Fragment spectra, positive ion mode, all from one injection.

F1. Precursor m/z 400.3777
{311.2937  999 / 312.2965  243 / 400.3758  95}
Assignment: Tentatively 2-hydroxyethyl-dimethyl-(2-octadecanoyloxyethyl)azanium, CCCCCCCCCCCCCCCCCC(=O)OCC[N+](C)(C)CCO or a related isomer (C24H50NO3, [M]+). Confidence 0.59. Elutes at 554 s.
Structure candidates for C24H50NO3 [M]+, most likely first: 0.59 2-hydroxyethyl-dimethyl-(2-octadecanoyloxyethyl)azanium, CCCCCCCCCCCCCCCCCC(=O)OCC[N+](C)(C)CCO | 0.41 other
Annotated peaks: 311.2937 C20H39O2+ | 400.3758 precursor

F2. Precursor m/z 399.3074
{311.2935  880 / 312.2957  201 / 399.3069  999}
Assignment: Tentatively 2-[2-[2-(2-tridecan-7-yloxyethoxy)ethoxy]ethoxy]ethanol, CCCCCCC(CCCCCC)OCCOCCOCCOCCO or a related isomer (C21H44O5, [M+Na]+). Class: Organooxygen compounds. Another ion of the same compound would help confirm this. Confidence 0.52. Elutes at 556 s.
Annotated peaks: 311.2935 C20H39O2+ | 399.3069 precursor

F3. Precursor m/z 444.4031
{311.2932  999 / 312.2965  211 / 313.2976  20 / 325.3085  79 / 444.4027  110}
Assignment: Tentative composition C26H54NO4+. Confidence 0.68. Elutes at 561 s.
Structure candidates for C26H54NO4 [M]+, most likely first: 0.11 CCCCCCCCCCCCCCCCCC(=O)OCC[N+](C)(C)CCOCCO (in silico) | 0.89 other
Annotated peaks: 311.2932 C20H39O2+ | 325.3085 C21H41O2+ | 444.4027 precursor

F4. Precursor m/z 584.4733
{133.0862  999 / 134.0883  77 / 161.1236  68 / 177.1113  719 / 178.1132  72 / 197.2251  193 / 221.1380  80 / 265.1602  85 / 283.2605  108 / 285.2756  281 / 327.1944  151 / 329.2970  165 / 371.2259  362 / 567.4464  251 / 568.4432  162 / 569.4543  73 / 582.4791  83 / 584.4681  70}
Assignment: Tentatively CCCCCCCCCCCCCCOCCOCCOCCOCCOCCOCCOCCOCCO or a related isomer (C30H62O9, [M+NH4]+). Class: Organooxygen compounds. Confidence 0.50. Elutes at 580 s.
Structure candidates for C30H62O9 [M+NH4]+, most likely first: 0.50 CCCCCCCCCCCCCCOCCOCCOCCOCCOCCOCCOCCOCCO | 0.50 other
Annotated peaks: 133.0862 C6H13O3+ | 177.1113 C8H17O4+ | 197.2251 C14H29+ | 221.1380 C10H21O5+ | 283.2605 C18H35O2+ | 285.2756 C18H37O2+ | 371.2259 C16H35O9+ | 567.4464 C30H63O9+ | 568.4432 C29H62NO9+ | 584.4681 precursor

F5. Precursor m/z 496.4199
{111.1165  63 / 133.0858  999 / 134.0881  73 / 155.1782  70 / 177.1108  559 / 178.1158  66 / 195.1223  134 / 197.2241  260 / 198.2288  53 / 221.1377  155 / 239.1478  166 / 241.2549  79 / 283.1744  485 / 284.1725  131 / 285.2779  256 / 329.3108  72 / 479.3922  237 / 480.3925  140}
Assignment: C26H58NO7+; most likely C26H54O7 as [M+NH4]+. No structure assigned. Class: Organooxygen compounds. This scan alone may not settle the call. Confidence 0.89. Elutes at 582 s.
Structure candidates for C26H54O7 [M+NH4]+, most likely first: 0.35 3,6,9,12,15,18-Hexaoxadotriacontan-1-ol, CCCCCCCCCCCCCCOCCOCCOCCOCCOCCOCCO | 0.06 CCCCCCCCCCCCC(C)OCCOCCOCCOCCOCCOCCO (in silico) | 0.59 other
Annotated peaks: 111.1165 C8H15+ | 155.1782 C11H23+ | 195.1223 C8H19O5+ | 197.2241 C14H29+ | 239.1478 C10H23O6+ | 241.2549 C16H33O+ | 283.1744 C12H27O7+ | 284.1725 C11H26NO7+ | 479.3922 C26H55O7+ | 480.3925 C25H54NO7+

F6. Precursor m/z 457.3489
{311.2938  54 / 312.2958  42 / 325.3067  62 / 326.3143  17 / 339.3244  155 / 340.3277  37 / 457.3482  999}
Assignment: C24H50NaO6+; most likely C24H50O6 as [M+Na]+. No structure assigned. Another ion of the same compound would help confirm this. Confidence 0.87. Elutes at 590 s.
Annotated peaks: 311.2938 C20H39O2+ | 325.3067 C21H41O2+ | 339.3244 C22H43O2+ | 457.3482 precursor

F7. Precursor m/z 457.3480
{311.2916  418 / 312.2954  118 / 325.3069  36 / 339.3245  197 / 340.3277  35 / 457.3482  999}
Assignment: C24H50NaO6+; most likely C24H50O6 as [M+Na]+. No structure assigned. Another ion of the same compound would help confirm this. Confidence 0.76. Elutes at 592 s.
Annotated peaks: 311.2916 C20H39O2+ | 325.3069 C21H41O2+ | 339.3245 C22H43O2+ | 457.3482 precursor

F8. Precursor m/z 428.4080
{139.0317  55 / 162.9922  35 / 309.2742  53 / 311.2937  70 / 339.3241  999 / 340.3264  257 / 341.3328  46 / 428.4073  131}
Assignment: C26H54NO3+; most likely C26H54NO3 as [M]+. No structure assigned. Confidence 0.80. Elutes at 593 s.
Structure candidates for C26H54NO3 [M]+, most likely first: 0.17 CCCCCCCCCCCCCCCCCCCC(=O)OCC[N+](C)(C)CCO (in silico) | 0.83 other
Annotated peaks: 311.2937 C20H39O2+ | 339.3241 C22H43O2+ | 428.4073 precursor

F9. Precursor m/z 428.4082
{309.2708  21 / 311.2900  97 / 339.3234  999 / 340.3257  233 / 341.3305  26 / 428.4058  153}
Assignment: C26H54NO3+; most likely C26H54NO3 as [M]+. No structure assigned. Confidence 0.81. Elutes at 595 s.
Structure candidates for C26H54NO3 [M]+, most likely first: 0.17 CCCCCCCCCCCCCCCCCCCC(=O)OCC[N+](C)(C)CCO (in silico) | 0.83 other
Annotated peaks: 339.3234 C22H43O2+ | 428.4058 precursor

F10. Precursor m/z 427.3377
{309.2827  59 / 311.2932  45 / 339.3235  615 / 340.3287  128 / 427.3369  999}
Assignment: Tentatively 2-[2-[2-(2-pentadecoxyethoxy)ethoxy]ethoxy]ethanol, CCCCCCCCCCCCCCCOCCOCCOCCOCCO or a related isomer (C23H48O5, [M+Na]+). Another ion of the same compound would help confirm this. Confidence 0.62. Elutes at 599 s.
Annotated peaks: 311.2932 C20H39O2+ | 339.3235 C22H43O2+ | 427.3369 precursor

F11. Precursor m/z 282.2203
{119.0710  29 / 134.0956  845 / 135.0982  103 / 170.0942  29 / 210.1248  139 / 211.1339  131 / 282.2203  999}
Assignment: [M+H]+ of C20H27N; best candidate, uncertain: N-phenyl-4-(2,4,4-trimethylpentan-2-yl)aniline, CC(C)(C)CC(C)(C)c1ccc(Nc2ccccc2)cc1. Confidence 0.58. Elutes at 603 s.
Structure candidates for C20H27N [M+H]+, most likely first: 0.58 N-phenyl-4-(2,4,4-trimethylpentan-2-yl)aniline, CC(C)(C)CC(C)(C)c1ccc(Nc2ccccc2)cc1 | 0.10 DBDPA, CC(C)(C)c1ccc(Nc2ccc(C(C)(C)C)cc2)cc1 | 0.06 4-(2-methylheptan-2-yl)-N-phenylaniline, CCCCCC(C)(C)c1ccc(Nc2ccccc2)cc1 | 0.26 other
Annotated peaks: 134.0956 C9H12N+ | 282.2203 precursor

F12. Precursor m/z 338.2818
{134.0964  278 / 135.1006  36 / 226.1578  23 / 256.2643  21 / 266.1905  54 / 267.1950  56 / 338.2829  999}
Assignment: [M+H]+ of C24H35N, probably CC(C)(C)CC(C)(C)c1ccc(Nc2ccc(C(C)(C)C)cc2)cc1. Confidence 0.74. Elutes at 662 s.
Structure candidates for C24H35N [M+H]+, most likely first: 0.74 CC(C)(C)CC(C)(C)c1ccc(Nc2ccc(C(C)(C)C)cc2)cc1 | 0.26 other
Annotated peaks: 134.0964 C9H12N+ | 226.1578 C16H20N+ (*c1ccc(Nc2ccc(C(C)(C)C)cc2)cc1) | 266.1905 C19H24N+ (*C(C)(C)c1ccc(Nc2ccc(C(C)(C)C)cc2)cc1) | 338.2829 precursor

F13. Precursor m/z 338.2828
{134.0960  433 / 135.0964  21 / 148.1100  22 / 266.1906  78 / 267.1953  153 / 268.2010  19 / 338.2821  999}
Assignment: [M+H]+ of C24H35N, probably CC(C)(C)CC(C)(C)c1ccc(Nc2ccc(C(C)(C)C)cc2)cc1. Confidence 0.75. Elutes at 665 s.
Structure candidates for C24H35N [M+H]+, most likely first: 0.75 CC(C)(C)CC(C)(C)c1ccc(Nc2ccc(C(C)(C)C)cc2)cc1 | 0.25 other
Annotated peaks: 134.0960 C9H12N+ | 266.1906 C19H24N+ (*C(C)(C)c1ccc(Nc2ccc(C(C)(C)C)cc2)cc1) | 338.2821 precursor

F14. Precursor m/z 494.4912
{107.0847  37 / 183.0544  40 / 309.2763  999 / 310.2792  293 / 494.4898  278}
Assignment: C32H64NO2+; most likely C32H64NO2 as [M]+. No structure assigned. This scan alone may not settle the call. Confidence 0.78. Elutes at 666 s.
Structure candidates for C32H64NO2 [M]+, most likely first: 0.10 CCCCCCCCC=CCCCCCCCC(=O)OCC[N+](C)(C)CCCCCCCCCC (in silico) | 0.90 other
Annotated peaks: 309.2763 C20H37O2+ | 494.4898 precursor

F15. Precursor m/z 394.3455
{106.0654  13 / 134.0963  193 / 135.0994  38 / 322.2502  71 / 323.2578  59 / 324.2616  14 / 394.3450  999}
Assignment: [M+H]+ of C28H43N, probably DODPA, CC(C)(C)CC(C)(C)c1ccc(Nc2ccc(C(C)(C)CC(C)(C)C)cc2)cc1. Class: Benzene and substituted derivatives. Confidence 0.71. Elutes at 720 s.
Structure candidates for C28H43N [M+H]+, most likely first: 0.71 DODPA, CC(C)(C)CC(C)(C)c1ccc(Nc2ccc(C(C)(C)CC(C)(C)C)cc2)cc1 | 0.12 CCCCCC(C)(C)c1ccc(Nc2ccc(C(C)(C)CCCCC)cc2)cc1 | 0.04 CCC(C)(C)C(C)(C)c1ccc(Nc2ccc(C(C)(C)C(C)(C)CC)cc2)cc1 | 0.13 other
Annotated peaks: 106.0654 C7H8N+ | 134.0963 C9H12N+ | 322.2502 C23H32N+ (*C(C)(C)c1ccc(Nc2ccc(C(C)(C)CC(C)(C)C)cc2)cc1) | 394.3450 precursor

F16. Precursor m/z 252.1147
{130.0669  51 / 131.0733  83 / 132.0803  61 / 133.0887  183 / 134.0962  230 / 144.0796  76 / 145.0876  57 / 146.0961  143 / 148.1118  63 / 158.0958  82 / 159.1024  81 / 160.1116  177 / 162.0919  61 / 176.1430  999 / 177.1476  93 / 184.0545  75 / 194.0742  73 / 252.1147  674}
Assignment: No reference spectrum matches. Ranked ion formulas (unconfirmed): C14H19ClNO+ 0.35. Elutes at 854 s.

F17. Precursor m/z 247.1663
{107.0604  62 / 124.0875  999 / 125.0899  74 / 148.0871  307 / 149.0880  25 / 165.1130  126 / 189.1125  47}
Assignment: Tentative composition C12H19N6+. Confidence 0.74. Elutes at 854 s.
Annotated peaks: 107.0604 C6H7N2+ | 124.0875 C6H10N3+ | 148.0871 C8H10N3+ | 165.1130 C8H13N4+ | 189.1125 C10H13N4+

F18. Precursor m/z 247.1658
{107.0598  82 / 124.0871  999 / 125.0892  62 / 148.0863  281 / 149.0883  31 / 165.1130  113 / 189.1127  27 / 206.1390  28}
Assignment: Tentative composition C12H19N6+. Confidence 0.74. Elutes at 857 s.
Annotated peaks: 107.0598 C6H7N2+ | 124.0871 C6H10N3+ | 148.0863 C8H10N3+ | 165.1130 C8H13N4+

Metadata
Study organism: Homo sapiens
Acquired on: maXis
Preparation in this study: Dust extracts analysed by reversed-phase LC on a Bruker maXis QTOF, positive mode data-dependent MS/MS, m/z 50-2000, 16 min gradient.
Sample: health: asthma; material: child mattress dust
Data set: Mattress Dust
